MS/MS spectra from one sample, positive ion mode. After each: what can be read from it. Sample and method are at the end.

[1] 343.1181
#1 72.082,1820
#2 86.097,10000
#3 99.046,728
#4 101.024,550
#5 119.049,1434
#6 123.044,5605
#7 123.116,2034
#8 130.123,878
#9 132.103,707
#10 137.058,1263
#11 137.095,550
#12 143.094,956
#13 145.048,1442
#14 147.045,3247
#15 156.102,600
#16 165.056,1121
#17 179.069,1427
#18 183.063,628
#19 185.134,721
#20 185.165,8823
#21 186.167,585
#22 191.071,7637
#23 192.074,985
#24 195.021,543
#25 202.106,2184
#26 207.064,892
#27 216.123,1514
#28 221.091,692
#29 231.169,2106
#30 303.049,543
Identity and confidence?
By mass alone: 130.123 C7H16NO+, 123.116 C9H15+, 123.044 C7H7O2+, 119.049 C8H7O+, 86.097 C5H12N+. Commonly read as 86.097 (leucine or isoleucine immonium), though other structures fit. Formula: undetermined. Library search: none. Eluted at 196 s.

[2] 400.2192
#1 72.082,3555
#2 115.051,1080 C4H7N2O2+
#3 116.070,6230 C5H10NO2+
#4 117.074,558
#5 131.001,1400
#6 141.102,529 C7H13N2O+
#7 149.011,1296
#8 157.094,571
#9 166.087,2474
#10 167.019,808 C5H3N4O3+
#11 186.123,2795 C8H16N3O2+
#12 187.108,4961 C8H15N2O3+
#13 196.111,613
#14 214.119,10000 C9H16N3O3+ loss of C8H14N2O3
#15 215.111,746
#16 217.048,536 C12H9O4+ loss of C5H21N5O2
#17 237.127,787
#18 266.980,585
#19 285.157,1248
#20 313.056,544
#21 315.138,941
#22 363.163,544
What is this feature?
Best ion formula, uncertain: C17H30N5O6+. Confidence 0.72. Eluted at 56 s.
Possible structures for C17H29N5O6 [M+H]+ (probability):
CC(NC(=O)C(NC(=O)C(N)CC(N)=O)C(C)C)C(=O)N1CCCC1C(=O)O (in silico): 5%
CCC(C)C(NC(=O)CNC(N)=O)C(=O)NC(C)C(=O)N1CCCC1C(=O)O (in silico): 4%
CC(NC(=O)C(CC(N)=O)NC(=O)C(N)C(C)C)C(=O)N1CCCC1C(=O)O (in silico): 3%
something else: 88%

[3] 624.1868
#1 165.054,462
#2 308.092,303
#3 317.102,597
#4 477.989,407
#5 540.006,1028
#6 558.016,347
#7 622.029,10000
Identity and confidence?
Best ion formula, uncertain: C27H34N3O12S+. Some main peaks are unassigned, so the spectrum may be mixed. Eluted at 181 s.

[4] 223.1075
#1 93.020,555
#2 103.053,1088
#3 112.993,748
#4 120.081,10000 C8H10N+ loss of C3H5NO3
#5 131.001,1331
#6 131.048,624 C9H7O+ loss of C2H8N2O2
#7 149.012,1705
#8 167.024,686
Annotation?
[M+H]+ of C11H14N2O3; a weak lead is Glycyl-phenylalanine, NCC(=O)NC(Cc1ccccc1)C(=O)O or something close to it. Confidence 0.56. Eluted at 57 s.
Possible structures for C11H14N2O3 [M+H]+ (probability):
Glycyl-phenylalanine, NCC(=O)NC(Cc1ccccc1)C(=O)O: 56%
something else: 44%

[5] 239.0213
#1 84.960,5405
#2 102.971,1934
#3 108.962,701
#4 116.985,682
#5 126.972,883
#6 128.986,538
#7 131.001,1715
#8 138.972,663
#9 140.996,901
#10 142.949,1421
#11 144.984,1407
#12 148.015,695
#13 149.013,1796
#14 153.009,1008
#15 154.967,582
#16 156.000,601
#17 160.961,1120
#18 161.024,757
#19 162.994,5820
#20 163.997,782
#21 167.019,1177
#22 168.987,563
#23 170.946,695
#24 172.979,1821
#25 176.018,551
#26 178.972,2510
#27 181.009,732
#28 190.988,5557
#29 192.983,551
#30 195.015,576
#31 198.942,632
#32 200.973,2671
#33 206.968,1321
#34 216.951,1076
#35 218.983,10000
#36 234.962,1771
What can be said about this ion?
Likely inorganic or metal-containing ion. Confidence 0.80. Eluted at 13 s.

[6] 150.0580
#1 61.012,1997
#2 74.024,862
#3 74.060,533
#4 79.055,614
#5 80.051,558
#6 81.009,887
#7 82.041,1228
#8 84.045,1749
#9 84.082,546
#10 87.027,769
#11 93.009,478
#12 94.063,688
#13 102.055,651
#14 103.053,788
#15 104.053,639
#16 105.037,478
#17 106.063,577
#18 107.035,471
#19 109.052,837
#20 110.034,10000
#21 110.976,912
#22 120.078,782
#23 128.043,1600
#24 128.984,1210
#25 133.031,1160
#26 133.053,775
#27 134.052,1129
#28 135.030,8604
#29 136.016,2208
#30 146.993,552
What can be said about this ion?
The ion is C5H12NO2S+. Some main peaks are unassigned, so the spectrum may be mixed. Eluted at 20 s.

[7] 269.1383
#1 81.071,691
#2 91.055,932 C7H7+ loss of C7H14O5
#3 93.069,841 C7H9+ loss of C7H12O5
#4 94.073,547
#5 97.064,828 C6H9O+ loss of C8H12O4
#6 99.044,528 C5H7O2+ loss of C9H14O3
#7 105.071,2471 C8H9+ loss of C6H12O5
#8 107.048,1799 C7H7O+ loss of C7H14O4
#9 107.086,1532 C8H11+ loss of C6H10O5
#10 109.064,613 C7H9O+ loss of C7H12O4
#11 117.068,1343
#12 119.086,678 C9H11+ loss of C5H10O5
#13 121.064,1571 C8H9O+ loss of C6H12O4
#14 121.103,561
#15 131.002,3271
#16 131.087,710
#17 133.064,619
#18 135.120,704
#19 137.061,567
#20 139.073,750
#21 143.092,782
#22 144.095,626
#23 145.053,834
#24 145.101,4543 C11H13+ loss of C3H8O5
#25 149.012,3645
#26 151.075,567 C9H11O2+ loss of C5H10O3
#27 159.077,743
#28 159.118,1219 C12H15+ loss of C2H6O5
#29 163.112,10000 C11H15O+ loss of C3H6O4
#30 164.116,1187
#31 167.023,2542
#32 173.097,2047 C12H13O+ loss of C2H8O4
#33 177.006,952
#34 187.113,1597
#35 195.022,808
#36 197.098,873
Annotation?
Likely formula C14H20O5 ([M+H]+, ion C14H21O5+). This scan alone may not settle the call. Confidence 0.88. Eluted at 216 s.

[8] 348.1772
#1 86.097,2791 C5H12N+
#2 88.040,542 C3H6NO2+
#3 102.055,533 C4H8NO2+
#4 113.107,402 C6H13N2+
#5 114.091,517 C6H12NO+
#6 116.070,466 C5H10NO2+
#7 132.101,1225 C6H14NO2+
#8 136.072,421 C3H10N3O3+
#9 138.090,657 C8H12NO+
#10 141.102,1307 C7H13N2O+
#11 150.091,836 C9H12NO+ loss of C5H14N2O6
#12 152.110,399
#13 156.071,411
#14 156.101,1770 C8H14NO2+ loss of C6H12N2O5
#15 158.099,660
#16 164.984,2189
#17 168.100,992
#18 173.128,724 C8H17N2O2+ loss of C6H9NO5
#19 183.114,909
#20 184.096,721 C9H14NO3+ loss of C5H12N2O4
#21 185.042,724
#22 185.164,479
#23 186.112,6367 C9H16NO3+ loss of C5H10N2O4
#24 187.116,887
#25 191.000,1100
#26 201.124,10000 C9H17N2O3+ loss of C5H9NO4
#27 202.124,676
#28 203.122,517
#29 204.123,565 C9H18NO4+ loss of C5H8N2O3
#30 215.133,855
#31 237.005,960
#32 247.111,494
#33 251.139,562 C13H19N2O3+ loss of CH7NO4
#34 276.075,568
#35 287.144,424
#36 293.150,399
Best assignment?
Likely formula C14H25N3O7 ([M+H]+, ion C14H26N3O7+). Likely class: Polypeptides. Confidence 0.85. Eluted at 40 s.

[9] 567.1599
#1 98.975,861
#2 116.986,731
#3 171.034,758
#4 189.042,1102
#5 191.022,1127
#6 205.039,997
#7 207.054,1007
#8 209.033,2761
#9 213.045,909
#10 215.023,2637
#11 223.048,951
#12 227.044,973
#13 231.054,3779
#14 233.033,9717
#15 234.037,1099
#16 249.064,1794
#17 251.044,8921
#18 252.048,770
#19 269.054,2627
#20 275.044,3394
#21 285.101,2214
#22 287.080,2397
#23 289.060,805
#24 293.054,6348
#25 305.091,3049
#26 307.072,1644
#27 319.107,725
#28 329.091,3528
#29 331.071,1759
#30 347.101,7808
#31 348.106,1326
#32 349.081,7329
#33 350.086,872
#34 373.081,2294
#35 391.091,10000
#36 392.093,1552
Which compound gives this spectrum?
Tentative formulas, best first: C24H33NaO12P+ 0.15. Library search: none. Eluted at 78 s.

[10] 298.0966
#1 86.097,1272 C5H12N+
#2 116.070,2957 C5H10NO2+ loss of C6H6N4OS
#3 120.081,343
#4 121.082,364
#5 136.062,10000 C5H6N5+ protonated adenine
#6 137.060,792 C8H9O2+ loss of C3H7N5OS
#7 157.133,489
#8 187.108,410
What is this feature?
[M+H]+ of C11H15N5O3S, probably 5'-methylthioadenosine, CSCC1OC(n2cnc3c(N)ncnc32)C(O)C1O. Likely class: 5'-deoxyribonucleosides. Confidence 0.82. Eluted at 68 s.
Possible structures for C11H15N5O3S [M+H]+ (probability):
5'-methylthioadenosine, CSCC1OC(n2cnc3c(N)ncnc32)C(O)C1O: 82%
something else: 18%

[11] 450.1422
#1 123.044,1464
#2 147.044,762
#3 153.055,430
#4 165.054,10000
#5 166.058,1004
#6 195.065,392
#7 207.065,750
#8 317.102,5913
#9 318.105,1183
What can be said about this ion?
By mass alone: 123.044 C7H7O2+. Tentative formulas, best first: C21H25ClN3O6+ 0.09. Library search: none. Eluted at 150 s.

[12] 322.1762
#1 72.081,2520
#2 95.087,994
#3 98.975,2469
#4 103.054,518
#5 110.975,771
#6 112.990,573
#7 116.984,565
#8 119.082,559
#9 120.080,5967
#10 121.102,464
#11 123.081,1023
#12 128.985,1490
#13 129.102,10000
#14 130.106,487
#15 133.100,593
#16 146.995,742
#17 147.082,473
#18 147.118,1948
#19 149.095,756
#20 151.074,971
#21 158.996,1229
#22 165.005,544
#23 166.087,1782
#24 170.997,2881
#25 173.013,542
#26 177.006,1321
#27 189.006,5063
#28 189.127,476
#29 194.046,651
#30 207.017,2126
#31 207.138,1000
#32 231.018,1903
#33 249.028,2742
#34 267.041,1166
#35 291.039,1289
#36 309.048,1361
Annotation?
Likely formula C16H23N3O4 ([M+H]+, ion C16H24N3O4+). Some main peaks are unassigned, so the spectrum may be mixed. Eluted at 170 s.

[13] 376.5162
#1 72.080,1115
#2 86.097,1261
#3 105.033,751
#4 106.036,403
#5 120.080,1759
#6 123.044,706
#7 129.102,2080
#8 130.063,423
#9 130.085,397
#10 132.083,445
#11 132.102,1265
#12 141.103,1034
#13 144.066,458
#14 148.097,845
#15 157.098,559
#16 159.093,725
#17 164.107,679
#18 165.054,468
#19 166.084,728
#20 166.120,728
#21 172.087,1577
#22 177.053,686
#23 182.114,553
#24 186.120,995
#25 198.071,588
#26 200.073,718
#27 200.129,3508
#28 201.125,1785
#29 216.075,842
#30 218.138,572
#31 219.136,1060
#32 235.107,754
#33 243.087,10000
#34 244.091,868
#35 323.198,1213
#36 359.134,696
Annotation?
By mass alone: 172.087 C10H10N3+, 164.107 C10H14NO+, 132.102 C6H14NO2+, 129.102 C6H13N2O+, 123.044 C7H7O2+, 120.080 C8H10N+, 86.097 C5H12N+, 72.080 C4H10N+. Commonly read as 120.080 (phenylalanine immonium), though other structures fit. Formula: undetermined. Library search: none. Eluted at 169 s.

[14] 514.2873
#1 86.096,2769 C5H12N+
#2 95.086,2761 C7H11+
#3 97.028,762 C5H5O2+
#4 107.085,842 C8H11+
#5 113.058,1088
#6 116.071,3555 C5H10NO2+
#7 119.087,1433
#8 121.100,867
#9 123.080,3357 C8H11O+
#10 127.082,597
#11 135.117,1832 C10H15+
#12 147.114,1168
#13 149.097,3284
#14 151.150,658
#15 161.132,1729 C12H17+
#16 165.055,707 C9H9O3+
#17 165.128,941 C11H17O+
#18 179.142,720 C12H19O+
#19 187.108,10000 C8H15N2O3+
#20 188.110,1002
#21 189.127,2896 C13H17O+
#22 207.138,8647 C13H19O2+
#23 210.114,769
#24 213.125,1359
#25 215.101,5620 C7H13N5O3+•
#26 216.108,658 C7H14N5O3+
#27 234.993,750
#28 250.101,646
#29 260.114,2490 C12H14N5O2+
#30 317.110,812 C11H17N4O7+ loss of C12H23NO
#31 328.184,2798
#32 329.159,7930 C16H25O7+ loss of C7H15N5O
#33 330.161,1544
#34 339.053,824
#35 399.226,762
#36 477.167,861
What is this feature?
Best ion formula, uncertain: C23H40N5O8+. Confidence 0.57. Eluted at 172 s.

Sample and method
Organism or sample type: Malus domestica
Acquired on: maXis
Study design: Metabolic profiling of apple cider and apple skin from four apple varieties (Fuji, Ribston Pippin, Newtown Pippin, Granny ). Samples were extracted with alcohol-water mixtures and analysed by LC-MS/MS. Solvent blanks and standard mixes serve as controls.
Sample: material: apple cider; strain: Granny
Tags: apple cider
MassIVE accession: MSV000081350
